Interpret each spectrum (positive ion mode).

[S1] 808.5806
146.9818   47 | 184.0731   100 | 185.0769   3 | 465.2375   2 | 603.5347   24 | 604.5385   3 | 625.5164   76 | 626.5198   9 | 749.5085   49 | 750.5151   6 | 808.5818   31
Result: Best ion formula, uncertain: C44H84NNaO8P+. This scan alone may not settle the call. It comes off at 57.3 min.
Peak assignments: 146.9818 C2H5NaO4P+; 749.5085 C41H75NaO8P+ (loss of C3H9N); 808.5818 C44H84NNaO8P+ (precursor)

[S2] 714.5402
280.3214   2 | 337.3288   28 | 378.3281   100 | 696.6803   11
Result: Ion formula C40H77NO7P+; adduct and structure open. Likely class: Glycerophospholipids. This scan alone may not settle the call. It comes off at 57.3 min.

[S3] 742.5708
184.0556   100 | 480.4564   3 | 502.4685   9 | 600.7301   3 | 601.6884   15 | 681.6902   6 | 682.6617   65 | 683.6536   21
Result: Best ion formula, uncertain: C42H81NO7P+. This scan alone may not settle the call. Much of the strong signal is not assigned to this ion. It comes off at 57.5 min.

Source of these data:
Organism: Papio anubis
Acquired on: LTQ Orbitrap Velos (Thermo Scientific)
Material: fetal cardiac tissue
Data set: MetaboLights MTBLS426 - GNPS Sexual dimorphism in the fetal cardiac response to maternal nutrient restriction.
